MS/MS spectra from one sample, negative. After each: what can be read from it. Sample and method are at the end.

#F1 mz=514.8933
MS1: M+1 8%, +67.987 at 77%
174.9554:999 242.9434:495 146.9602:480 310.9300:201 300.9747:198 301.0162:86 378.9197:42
Reads as inorganic or metal-containing ion. This scan alone may not settle the call. (p = 0.78). It comes off at 10.1 min. CE 40.

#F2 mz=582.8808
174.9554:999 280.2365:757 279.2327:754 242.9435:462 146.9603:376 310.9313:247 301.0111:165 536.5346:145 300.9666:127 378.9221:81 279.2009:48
Reads as inorganic or metal-containing ion. This scan alone may not settle the call. (p = 0.78) The spectrum may be mixed. It comes off at 10.1 min. CE 40.

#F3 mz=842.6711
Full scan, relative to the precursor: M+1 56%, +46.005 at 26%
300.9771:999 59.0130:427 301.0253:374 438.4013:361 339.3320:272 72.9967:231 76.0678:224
Tentative composition C48H92NO10-. This scan alone may not settle the call. Much of the strong signal is not assigned to this ion. It comes off at 10.1 min. CE 40.

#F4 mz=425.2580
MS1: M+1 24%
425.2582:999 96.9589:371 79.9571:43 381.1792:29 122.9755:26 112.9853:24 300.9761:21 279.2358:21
Ranked ion formulas (unconfirmed): C20H41O7S- (score 0.26, explains 44%). It comes off at 10.1 min. CE 40.

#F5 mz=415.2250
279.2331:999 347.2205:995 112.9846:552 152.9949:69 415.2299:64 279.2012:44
Tentative composition C21H36O6P-. This ion alone may not settle the call. The spectrum may be mixed. It comes off at 10.1 min. CE 40.

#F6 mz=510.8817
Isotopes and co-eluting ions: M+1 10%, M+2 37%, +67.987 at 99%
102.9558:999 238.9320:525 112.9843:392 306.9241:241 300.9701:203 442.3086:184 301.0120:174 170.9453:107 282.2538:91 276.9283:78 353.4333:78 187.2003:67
Reads as inorganic or metal-containing ion. (p = 0.80). It comes off at 10.1 min. CE 40.

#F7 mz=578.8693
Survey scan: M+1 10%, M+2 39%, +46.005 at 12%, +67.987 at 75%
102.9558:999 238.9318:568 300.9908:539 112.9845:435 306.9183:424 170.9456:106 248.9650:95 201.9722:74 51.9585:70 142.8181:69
Reads as inorganic or metal-containing ion. (p = 0.80). It comes off at 10.1 min. CE 40.

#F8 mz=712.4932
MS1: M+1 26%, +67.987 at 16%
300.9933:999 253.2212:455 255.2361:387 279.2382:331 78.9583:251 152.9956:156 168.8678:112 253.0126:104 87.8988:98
Tentative composition C39H71NO8P-. This scan alone may not settle the call. It comes off at 10.1 min. CE 40.

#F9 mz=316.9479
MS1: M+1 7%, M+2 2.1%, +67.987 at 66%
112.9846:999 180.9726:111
Likely salt cluster ion: C5HO6F6Na2-. (p = 0.95). It comes off at 10.1 min. CE 40.

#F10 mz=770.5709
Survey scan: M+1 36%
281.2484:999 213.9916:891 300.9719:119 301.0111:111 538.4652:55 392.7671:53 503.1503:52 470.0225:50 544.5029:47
Tentative composition C43H81NO8P-. It comes off at 10.1 min. CE 40.

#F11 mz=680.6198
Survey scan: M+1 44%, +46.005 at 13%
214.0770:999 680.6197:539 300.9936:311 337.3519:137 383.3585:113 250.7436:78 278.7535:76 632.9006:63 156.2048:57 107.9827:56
Tentative composition C42H82NO5-. It comes off at 10.1 min. CE 40.

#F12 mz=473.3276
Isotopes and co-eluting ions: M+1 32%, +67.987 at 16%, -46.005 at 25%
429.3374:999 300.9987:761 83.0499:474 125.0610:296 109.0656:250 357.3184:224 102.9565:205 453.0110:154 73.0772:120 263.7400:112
Main product ions: 125.0610 C7H9O2-, 109.0656 C7H9O-, 83.0499 C5H7O-. Tentative composition C29H45O5-. It comes off at 10.1 min. CE 40.

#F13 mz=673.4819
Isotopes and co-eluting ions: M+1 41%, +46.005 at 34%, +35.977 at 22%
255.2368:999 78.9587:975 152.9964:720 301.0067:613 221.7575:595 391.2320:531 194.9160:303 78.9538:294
Tentative composition C37H70O8P-. It comes off at 10.1 min. CE 40.

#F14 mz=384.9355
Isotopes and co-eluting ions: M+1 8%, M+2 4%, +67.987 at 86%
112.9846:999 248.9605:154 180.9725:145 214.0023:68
Likely salt cluster ion: C6O6F9Na2-. (p = 0.96). It comes off at 10.1 min. CE 40.

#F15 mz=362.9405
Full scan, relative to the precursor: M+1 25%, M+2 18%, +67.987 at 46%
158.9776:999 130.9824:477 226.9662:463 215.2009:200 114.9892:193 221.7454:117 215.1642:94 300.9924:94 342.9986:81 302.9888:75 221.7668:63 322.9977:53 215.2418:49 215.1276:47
Reads as inorganic or metal-containing ion. (p = 0.80). It comes off at 10.1 min. CE 40.

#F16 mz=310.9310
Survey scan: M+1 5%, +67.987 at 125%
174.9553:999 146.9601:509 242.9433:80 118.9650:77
Reads as inorganic or metal-containing ion. (p = 0.80). It comes off at 10.2 min. CE 40.

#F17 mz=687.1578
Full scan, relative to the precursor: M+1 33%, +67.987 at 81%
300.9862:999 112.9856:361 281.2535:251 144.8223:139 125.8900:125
Ranked ion formulas (unconfirmed): C40H26F3N2O4S- (score 0.22, explains 57%). It comes off at 10.2 min. CE 40.

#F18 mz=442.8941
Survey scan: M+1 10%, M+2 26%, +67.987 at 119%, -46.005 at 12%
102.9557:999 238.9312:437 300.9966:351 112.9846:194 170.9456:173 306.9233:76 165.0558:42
Reads as inorganic or metal-containing ion. (p = 0.80). It comes off at 10.2 min. CE 40.

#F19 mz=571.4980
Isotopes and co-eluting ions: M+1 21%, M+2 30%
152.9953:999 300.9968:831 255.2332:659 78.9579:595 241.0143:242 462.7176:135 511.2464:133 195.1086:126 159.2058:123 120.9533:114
Tentative composition C34H68ClN2O2-. This ion alone may not settle the call. Much of the strong signal is not assigned to this ion. It comes off at 10.2 min. CE 40.

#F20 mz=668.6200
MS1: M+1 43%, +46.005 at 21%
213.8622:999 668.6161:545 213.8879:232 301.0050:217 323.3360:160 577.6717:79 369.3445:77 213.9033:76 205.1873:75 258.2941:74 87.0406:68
Tentative composition C41H82NO5-. Much of the strong signal is not assigned to this ion. It comes off at 10.2 min. CE 40.

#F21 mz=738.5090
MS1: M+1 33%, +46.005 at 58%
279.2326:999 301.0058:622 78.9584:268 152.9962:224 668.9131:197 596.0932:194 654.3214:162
The ion is C41H73NO8P-. It comes off at 10.2 min. CE 40.

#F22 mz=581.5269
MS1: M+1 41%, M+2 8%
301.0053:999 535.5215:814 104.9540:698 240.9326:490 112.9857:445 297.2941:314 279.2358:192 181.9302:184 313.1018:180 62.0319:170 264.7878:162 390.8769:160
Reads as inorganic or metal-containing ion. (p = 0.80). It comes off at 10.2 min. CE 40.

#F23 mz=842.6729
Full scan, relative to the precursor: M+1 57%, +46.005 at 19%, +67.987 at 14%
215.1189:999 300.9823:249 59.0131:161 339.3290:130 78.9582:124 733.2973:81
Tentative composition C48H92NO10-. Much of the strong signal is not assigned to this ion. It comes off at 10.2 min. CE 40.

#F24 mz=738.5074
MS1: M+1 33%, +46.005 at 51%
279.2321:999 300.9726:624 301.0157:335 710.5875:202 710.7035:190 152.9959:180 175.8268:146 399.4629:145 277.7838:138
The ion is C41H73NO8P-. This scan alone may not settle the call. It comes off at 10.2 min. CE 40.

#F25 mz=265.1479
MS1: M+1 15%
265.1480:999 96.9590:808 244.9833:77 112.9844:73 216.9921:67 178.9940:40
Ranked ion formulas (unconfirmed): C12H25O4S- (score 0.51, explains 43%). Top candidate: [M-H]- of C12H26O4S. It comes off at 10.2 min. CE 40.

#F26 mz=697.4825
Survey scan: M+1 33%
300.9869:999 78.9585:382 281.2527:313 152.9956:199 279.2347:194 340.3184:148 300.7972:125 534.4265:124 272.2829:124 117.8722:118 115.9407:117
Peaks explained: 152.9956 C3H6O5P-, 78.9585 O3P-. Tentative composition C39H70O8P-. Much of the strong signal is not assigned to this ion. It comes off at 10.2 min. CE 40.

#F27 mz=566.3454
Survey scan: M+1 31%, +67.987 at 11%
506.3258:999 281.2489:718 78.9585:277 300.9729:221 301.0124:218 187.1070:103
Tentative composition C27H53NO9P-. It comes off at 10.2 min. CE 40.

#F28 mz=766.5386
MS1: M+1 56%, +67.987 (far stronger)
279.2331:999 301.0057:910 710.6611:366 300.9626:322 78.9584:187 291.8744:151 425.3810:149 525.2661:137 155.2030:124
Tentative composition C43H77NO8P-. It comes off at 10.2 min. CE 40.

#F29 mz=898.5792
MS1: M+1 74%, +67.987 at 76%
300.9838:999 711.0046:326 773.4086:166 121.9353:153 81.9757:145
Tentative composition C46H86NNaO12P-. This ion alone may not settle the call. It comes off at 10.2 min. CE 40.

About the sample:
Source: Triticum aestivum
MS platform: Thermo Q Exactive HF-X Orbitrap
Extract: 80% methanol
Material: grain
Strain: Zhoumai 22
Method: negative polarity, C18
Run details: cultivar: ZM22; chromatography: Reversed phase; Thermo Hypersil GOLD C18 (100 x 2.1mm, 1.9um)
Project: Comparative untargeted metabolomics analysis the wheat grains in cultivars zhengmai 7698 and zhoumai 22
